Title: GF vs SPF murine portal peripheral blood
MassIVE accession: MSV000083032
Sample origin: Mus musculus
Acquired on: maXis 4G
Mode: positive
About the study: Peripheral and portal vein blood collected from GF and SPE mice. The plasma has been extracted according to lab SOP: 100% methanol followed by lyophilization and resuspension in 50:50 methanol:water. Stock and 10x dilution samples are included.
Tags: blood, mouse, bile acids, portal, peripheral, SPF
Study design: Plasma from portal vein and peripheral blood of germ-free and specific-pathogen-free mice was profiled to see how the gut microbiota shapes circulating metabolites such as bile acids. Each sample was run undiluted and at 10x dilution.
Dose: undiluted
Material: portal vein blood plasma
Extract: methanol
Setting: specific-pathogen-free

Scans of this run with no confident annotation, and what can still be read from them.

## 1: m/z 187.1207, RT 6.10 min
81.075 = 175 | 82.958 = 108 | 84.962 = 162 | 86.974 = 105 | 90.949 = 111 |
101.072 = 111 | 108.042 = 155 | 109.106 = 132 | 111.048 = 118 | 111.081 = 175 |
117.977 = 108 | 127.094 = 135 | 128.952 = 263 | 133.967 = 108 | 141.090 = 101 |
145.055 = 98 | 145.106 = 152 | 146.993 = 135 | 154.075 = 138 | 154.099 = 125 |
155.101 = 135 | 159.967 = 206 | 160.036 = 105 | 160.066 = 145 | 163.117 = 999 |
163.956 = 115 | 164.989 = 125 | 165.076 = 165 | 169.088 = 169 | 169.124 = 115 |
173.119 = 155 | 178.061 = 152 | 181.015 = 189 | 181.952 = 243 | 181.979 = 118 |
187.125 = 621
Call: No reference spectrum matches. No confident formula. Small ions: 173.119 C9H17O3+, 111.081 C7H11O+, 101.072 C4H9N2O+.

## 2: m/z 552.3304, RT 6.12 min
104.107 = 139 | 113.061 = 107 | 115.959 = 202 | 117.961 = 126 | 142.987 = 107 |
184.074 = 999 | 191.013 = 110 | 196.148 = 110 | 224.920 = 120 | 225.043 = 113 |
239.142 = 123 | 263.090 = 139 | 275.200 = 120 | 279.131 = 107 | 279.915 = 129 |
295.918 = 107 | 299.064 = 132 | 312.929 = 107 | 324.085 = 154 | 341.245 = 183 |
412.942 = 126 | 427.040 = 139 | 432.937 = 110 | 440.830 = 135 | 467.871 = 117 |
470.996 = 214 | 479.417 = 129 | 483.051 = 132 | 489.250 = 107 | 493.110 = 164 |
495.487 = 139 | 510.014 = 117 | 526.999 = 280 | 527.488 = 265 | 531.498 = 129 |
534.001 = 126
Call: Best ion formula, uncertain: C26H51NO9P+. Much of the strong signal is not assigned to this ion.

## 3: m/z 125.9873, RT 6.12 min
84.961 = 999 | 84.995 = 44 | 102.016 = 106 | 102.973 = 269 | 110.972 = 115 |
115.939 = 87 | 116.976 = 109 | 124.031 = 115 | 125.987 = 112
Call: Reads as inorganic or metal-containing ion. (p = 0.80)

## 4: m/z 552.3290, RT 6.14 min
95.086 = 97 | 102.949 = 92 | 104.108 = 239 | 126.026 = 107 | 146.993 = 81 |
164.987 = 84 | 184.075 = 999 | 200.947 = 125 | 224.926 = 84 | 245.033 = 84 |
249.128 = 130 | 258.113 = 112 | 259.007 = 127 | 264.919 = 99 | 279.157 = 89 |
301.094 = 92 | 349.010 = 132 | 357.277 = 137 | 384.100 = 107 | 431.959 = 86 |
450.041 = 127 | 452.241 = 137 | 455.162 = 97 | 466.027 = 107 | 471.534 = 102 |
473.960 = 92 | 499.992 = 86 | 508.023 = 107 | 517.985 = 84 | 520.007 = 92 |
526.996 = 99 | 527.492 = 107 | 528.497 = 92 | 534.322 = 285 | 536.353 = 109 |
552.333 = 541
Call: Best ion formula, uncertain: C26H51NO9P+. (p = 0.55).
Peak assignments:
- m/z 95.086 C7H11+
- m/z 104.108 C5H14NO+
- m/z 146.993 C4H3O6+
- m/z 184.075 C5H15NO4P+
- m/z 534.322 C26H49NO8P+ loss of H2O
- m/z 552.333 C26H51NO9P+ precursor

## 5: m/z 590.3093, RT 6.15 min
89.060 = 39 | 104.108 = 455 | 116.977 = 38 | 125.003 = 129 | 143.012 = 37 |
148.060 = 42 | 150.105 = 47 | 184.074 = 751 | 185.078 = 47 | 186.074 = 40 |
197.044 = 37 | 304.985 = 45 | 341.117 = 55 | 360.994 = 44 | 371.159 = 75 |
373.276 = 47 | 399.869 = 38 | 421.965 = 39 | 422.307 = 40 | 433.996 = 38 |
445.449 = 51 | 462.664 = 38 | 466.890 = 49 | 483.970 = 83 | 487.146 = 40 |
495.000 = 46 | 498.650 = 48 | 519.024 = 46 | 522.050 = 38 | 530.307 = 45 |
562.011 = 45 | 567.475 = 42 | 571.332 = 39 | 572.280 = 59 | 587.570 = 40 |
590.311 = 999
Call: Best ion formula, uncertain: C28H49NO10P+. (p = 0.58).
Peak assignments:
- m/z 89.060 C4H9O2+
- m/z 104.108 C5H14NO+
- m/z 184.074 C5H15NO4P+
- m/z 341.117 C16H22O6P+
- m/z 373.276 C24H37O3+
- m/z 422.307 C21H45NO5P+
- m/z 590.311 C28H49NO10P+ precursor
Candidates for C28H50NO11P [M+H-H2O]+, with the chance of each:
- 0.22 2-(prostaglandin G2)-glycero-3-phosphocholine, CCCCCC(C=CC1C2CC(OO2)C1CC=CCCCC(=O)OC(CO)COP(=O)([O-])OCC[N+](C)(C)C)OO
- 0.78 other

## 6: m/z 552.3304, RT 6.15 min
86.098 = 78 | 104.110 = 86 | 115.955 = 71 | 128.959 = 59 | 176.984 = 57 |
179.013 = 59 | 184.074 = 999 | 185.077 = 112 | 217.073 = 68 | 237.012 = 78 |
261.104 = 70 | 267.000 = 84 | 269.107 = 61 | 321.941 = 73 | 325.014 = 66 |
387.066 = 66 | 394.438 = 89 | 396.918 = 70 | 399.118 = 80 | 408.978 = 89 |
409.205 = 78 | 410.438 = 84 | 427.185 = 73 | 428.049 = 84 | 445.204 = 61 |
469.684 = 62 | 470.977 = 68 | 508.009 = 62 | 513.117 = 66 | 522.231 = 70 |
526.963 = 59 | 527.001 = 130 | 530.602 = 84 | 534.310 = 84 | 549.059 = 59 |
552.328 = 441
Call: Best ion formula, uncertain: C26H51NO9P+. (p = 0.68).
Peak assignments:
- m/z 86.098 C5H12N+
- m/z 184.074 C5H15NO4P+
- m/z 552.328 C26H51NO9P+ precursor

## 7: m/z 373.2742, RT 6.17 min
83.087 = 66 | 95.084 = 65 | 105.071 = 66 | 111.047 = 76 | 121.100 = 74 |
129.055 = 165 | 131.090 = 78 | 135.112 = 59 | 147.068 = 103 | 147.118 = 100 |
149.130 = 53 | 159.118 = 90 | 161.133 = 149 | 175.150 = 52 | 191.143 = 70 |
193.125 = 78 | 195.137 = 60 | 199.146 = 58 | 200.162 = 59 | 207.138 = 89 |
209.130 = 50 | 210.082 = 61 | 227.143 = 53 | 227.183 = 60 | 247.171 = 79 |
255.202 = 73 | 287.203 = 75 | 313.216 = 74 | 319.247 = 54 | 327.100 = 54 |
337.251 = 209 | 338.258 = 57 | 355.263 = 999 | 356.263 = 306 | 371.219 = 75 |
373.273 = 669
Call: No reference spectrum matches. No confident formula. Small ions: 161.133 C12H17+, 159.118 C12H15+, 147.118 C11H15+, 105.071 C8H9+, 83.087 C6H11+.

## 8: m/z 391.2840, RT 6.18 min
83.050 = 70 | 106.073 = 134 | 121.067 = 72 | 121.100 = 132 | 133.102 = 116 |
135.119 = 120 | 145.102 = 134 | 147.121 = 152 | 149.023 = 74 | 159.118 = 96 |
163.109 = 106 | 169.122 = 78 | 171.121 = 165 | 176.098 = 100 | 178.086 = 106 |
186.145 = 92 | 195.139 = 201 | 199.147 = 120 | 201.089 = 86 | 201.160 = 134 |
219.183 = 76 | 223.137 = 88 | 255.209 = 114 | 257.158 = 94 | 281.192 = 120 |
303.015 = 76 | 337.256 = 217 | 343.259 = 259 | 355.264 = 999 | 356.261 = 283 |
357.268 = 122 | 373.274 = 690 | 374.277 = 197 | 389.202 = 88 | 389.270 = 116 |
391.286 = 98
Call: Ion formula C24H39O4+; adduct and structure open.

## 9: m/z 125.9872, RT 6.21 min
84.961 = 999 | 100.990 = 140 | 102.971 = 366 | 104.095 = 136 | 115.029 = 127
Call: Best ion formula, uncertain: C3H6Cl2N+. (p = 0.72).
Peak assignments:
- m/z 84.961 CH3Cl2+ loss of C2H3N

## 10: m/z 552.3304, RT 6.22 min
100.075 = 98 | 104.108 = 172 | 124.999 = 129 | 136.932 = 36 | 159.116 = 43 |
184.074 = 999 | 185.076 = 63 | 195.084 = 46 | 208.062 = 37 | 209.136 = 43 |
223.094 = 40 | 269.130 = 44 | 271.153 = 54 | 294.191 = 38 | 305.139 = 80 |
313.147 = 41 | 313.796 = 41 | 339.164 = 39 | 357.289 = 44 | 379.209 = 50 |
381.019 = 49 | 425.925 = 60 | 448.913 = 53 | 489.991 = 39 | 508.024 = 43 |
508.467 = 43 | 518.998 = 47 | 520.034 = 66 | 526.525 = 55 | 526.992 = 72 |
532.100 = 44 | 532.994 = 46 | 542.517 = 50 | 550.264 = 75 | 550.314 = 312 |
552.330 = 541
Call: Tentatively the lipid PC 18:1;O (C26H50NO9P, [M+H]+). (p = 0.56).
Peak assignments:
- m/z 104.108 C5H14NO+
- m/z 184.074 C5H15NO4P+
- m/z 305.139 C10H26O8P+
- m/z 552.330 C26H51NO9P+ precursor

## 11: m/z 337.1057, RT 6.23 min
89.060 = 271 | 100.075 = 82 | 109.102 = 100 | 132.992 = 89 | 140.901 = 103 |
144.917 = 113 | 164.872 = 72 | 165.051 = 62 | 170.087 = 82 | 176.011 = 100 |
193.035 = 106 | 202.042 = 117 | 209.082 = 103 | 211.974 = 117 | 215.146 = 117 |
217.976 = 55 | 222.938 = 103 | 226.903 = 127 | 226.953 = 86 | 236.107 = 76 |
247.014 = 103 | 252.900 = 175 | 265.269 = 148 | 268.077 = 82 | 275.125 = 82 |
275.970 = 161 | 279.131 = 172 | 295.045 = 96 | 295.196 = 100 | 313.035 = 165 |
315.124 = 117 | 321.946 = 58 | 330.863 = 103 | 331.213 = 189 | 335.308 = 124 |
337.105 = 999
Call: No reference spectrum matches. No confident formula. Small ions: 109.102 C8H13+, 89.060 C4H9O2+.

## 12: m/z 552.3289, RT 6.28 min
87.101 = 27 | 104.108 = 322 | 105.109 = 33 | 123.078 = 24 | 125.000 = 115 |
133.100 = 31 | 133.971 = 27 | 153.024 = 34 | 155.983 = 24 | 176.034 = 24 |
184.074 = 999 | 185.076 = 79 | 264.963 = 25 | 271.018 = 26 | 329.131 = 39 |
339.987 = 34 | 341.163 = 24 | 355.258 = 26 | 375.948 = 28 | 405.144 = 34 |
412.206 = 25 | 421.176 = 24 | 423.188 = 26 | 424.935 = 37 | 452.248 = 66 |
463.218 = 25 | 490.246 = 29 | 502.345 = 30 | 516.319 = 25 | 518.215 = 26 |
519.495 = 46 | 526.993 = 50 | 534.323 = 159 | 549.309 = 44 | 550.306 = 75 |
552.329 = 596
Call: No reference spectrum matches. No confident formula. Losses from the precursor: H2O to 534.323. Small ions: 104.108 C5H14NO+.

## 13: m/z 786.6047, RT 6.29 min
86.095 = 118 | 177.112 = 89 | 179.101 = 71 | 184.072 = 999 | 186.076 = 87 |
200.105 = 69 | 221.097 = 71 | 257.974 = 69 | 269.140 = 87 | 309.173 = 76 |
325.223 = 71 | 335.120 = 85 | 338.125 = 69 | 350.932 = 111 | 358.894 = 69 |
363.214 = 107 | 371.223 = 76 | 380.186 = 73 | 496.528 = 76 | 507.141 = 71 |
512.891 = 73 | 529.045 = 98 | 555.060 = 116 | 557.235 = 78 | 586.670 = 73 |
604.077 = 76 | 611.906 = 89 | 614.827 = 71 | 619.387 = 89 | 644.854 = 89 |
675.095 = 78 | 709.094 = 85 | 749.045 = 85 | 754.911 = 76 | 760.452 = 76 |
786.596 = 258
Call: Best ion formula, uncertain: C44H85NO8P+. This scan alone may not settle the call.

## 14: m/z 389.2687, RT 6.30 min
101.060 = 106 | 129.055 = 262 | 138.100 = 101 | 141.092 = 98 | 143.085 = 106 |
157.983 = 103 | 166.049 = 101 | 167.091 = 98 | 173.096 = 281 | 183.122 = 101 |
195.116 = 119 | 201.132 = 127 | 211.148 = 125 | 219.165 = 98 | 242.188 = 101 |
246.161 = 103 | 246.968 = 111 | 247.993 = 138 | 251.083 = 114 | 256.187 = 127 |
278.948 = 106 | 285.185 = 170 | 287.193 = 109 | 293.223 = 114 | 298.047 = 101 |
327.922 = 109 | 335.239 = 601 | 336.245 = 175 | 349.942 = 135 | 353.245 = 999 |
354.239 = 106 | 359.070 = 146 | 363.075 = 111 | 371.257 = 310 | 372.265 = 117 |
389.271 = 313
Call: Ion formula C24H37O4+; adduct and structure open.

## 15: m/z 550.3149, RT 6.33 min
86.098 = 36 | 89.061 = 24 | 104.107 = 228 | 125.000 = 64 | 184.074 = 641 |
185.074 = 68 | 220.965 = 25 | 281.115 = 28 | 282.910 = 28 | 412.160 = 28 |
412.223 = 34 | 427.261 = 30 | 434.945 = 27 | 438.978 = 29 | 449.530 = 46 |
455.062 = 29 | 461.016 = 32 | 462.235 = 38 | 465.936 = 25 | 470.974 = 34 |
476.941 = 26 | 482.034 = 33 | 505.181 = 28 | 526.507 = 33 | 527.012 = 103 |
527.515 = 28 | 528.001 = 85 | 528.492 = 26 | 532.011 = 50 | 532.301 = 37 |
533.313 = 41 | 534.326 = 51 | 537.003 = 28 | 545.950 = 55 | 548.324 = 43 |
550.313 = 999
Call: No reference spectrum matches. Tentative formulas, best first: C26H49NO9P+ (score 0.59, explains 42%). If right, neutral C26H48NO9P, [M+H]+. Assuming C26H49NO9P+: fragment formulas: 427.261 C23H40O5P+, 184.074 C5H15NO4P+, 125.000 C2H6O4P+, 104.107 C5H14NO+.

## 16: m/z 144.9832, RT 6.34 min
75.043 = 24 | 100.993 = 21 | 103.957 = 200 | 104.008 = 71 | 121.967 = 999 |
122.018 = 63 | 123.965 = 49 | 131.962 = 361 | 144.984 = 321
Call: Reads as chromium adduct ion (CrC2H7NO3+). (p = 0.86)
